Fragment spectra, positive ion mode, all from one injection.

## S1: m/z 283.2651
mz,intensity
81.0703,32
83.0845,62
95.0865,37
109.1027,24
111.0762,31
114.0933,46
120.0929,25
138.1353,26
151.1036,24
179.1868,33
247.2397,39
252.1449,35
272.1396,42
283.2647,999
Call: Ion formula probably C18H35O2+. A better scan would help confirm this. tR 367 s.

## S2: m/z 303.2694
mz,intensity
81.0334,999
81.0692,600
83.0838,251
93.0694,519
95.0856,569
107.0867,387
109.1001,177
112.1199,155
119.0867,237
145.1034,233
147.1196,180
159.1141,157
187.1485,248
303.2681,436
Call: Ion formula C21H35O+; adduct and structure open. A better scan would help confirm this. tR 356 s.
Annotated peaks: 81.0334 = C5H5O+; 81.0692 = C6H9+; 93.0694 = C7H9+; 95.0856 = C7H11+; 107.0867 = C8H11+; 119.0867 = C9H11+; 187.1485 = C14H19+; 303.2681 = C21H35O+ (precursor)

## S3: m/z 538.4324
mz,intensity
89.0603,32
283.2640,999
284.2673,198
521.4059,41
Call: [M+NH4]+ of C28H56O8; probably CCCCCCCCCCCCCCCC(=O)OCCOCCOCCOCCOCCOCCO or a near isomer. tR 356 s.
Annotated peaks: 283.2640 = C18H35O2+; 521.4059 = C28H57O8+ (NH3 lost)
Structure candidates for C28H56O8 [M+NH4]+, most likely first: CCCCCCCCCCCCCCCC(=O)OCCOCCOCCOCCOCCOCCO 0.72; other 0.28

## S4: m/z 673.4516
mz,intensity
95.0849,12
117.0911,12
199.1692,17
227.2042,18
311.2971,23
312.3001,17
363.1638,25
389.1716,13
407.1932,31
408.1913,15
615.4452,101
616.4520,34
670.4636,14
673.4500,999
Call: [M+Na]+ of C34H66O11; probably CCCCCCCCCCCCCCCCCC(=O)OCCOCCOCCOCCOCCOCCOCCOCC(=O)O or a near isomer. tR 385 s.
Annotated peaks: 95.0849 = C7H11+; 117.0911 = C6H13O2+; 199.1692 = C12H23O2+; 311.2971 = C20H39O2+; 407.1932 = C18H31O10+; 673.4500 = C34H66NaO11+ (precursor)
Structure candidates for C34H66O11 [M+Na]+, most likely first: CCCCCCCCCCCCCCCCCC(=O)OCCOCCOCCOCCOCCOCCOCCOCC(=O)O 0.72; other 0.28

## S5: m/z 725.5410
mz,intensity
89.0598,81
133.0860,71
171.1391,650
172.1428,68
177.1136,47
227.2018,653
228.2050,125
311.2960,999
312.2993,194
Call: Tentatively CCCCCCCCCCCCCCCCCC(=O)OCCOCCOCCOCCOCCOCCOCCOCCOCCOCCO or a related isomer (C38H76O12, [M+H]+). tR 384 s.
Annotated peaks: 89.0598 = C4H9O2+; 133.0860 = C6H13O3+; 171.1391 = C10H19O2+; 177.1136 = C8H17O4+; 227.2018 = C14H27O2+; 311.2960 = C20H39O2+
Structure candidates for C38H76O12 [M+H]+, most likely first: CCCCCCCCCCCCCCCCCC(=O)OCCOCCOCCOCCOCCOCCOCCOCCOCCOCCO 0.66; other 0.34

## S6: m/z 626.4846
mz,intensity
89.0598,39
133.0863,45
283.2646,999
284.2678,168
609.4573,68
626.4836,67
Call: Tentatively CCCCCCCCCCCCCCCC(=O)OCCOCCOCCOCCOCCOCCOCCOCCO or a related isomer (C32H64O10, [M+NH4]+). Class: Fatty Acyls. tR 346 s.
Annotated peaks: 133.0863 = C6H13O3+; 283.2646 = C18H35O2+; 609.4573 = C32H65O10+ (NH3 lost); 626.4836 = C32H68NO10+ (precursor)
Structure candidates for C32H64O10 [M+NH4]+, most likely first: CCCCCCCCCCCCCCCC(=O)OCCOCCOCCOCCOCCOCCOCCOCCO 0.69; other 0.31

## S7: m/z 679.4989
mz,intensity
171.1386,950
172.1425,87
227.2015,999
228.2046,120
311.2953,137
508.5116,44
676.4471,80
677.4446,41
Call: [M+H]+ of C36H70O11; probably CCCCCCCCCCCC(=O)OCCOCCOCCOCCOCCOCCOCCOCCOC(=O)CCCCCCC or a near isomer. tR 391 s.
Annotated peaks: 171.1386 = C10H19O2+; 227.2015 = C14H27O2+; 311.2953 = C20H39O2+
Structure candidates for C36H70O11 [M+H]+, most likely first: CCCCCCCCCCCC(=O)OCCOCCOCCOCCOCCOCCOCCOCCOC(=O)CCCCCCC 0.74; other 0.26

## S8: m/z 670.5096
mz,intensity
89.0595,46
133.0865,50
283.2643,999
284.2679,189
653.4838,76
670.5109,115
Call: [M+NH4]+ of C34H68O11; probably CCCCCCCCCCCCCCCC(=O)OCCOCCOCCOCCOCCOCCOCCOCCOCCO or a near isomer. Class: Fatty Acyls. tR 344 s.
Annotated peaks: 89.0595 = C4H9O2+; 133.0865 = C6H13O3+; 283.2643 = C18H35O2+; 653.4838 = C34H69O11+ (NH3 lost); 670.5109 = C34H72NO11+ (precursor)
Structure candidates for C34H68O11 [M+NH4]+, most likely first: CCCCCCCCCCCCCCCC(=O)OCCOCCOCCOCCOCCOCCOCCOCCOCCO 0.71; other 0.29

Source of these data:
Source: Homo sapiens
MS platform: maXis
Study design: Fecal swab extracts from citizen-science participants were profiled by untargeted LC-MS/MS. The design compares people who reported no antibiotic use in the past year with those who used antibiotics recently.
Extract: 90% ethanol
Method: RP C18 LC-MS/MS positive, maXis qTOF
Material: feces (swab extract)
Project: AMG 500 antibiotics 09222016
Accession: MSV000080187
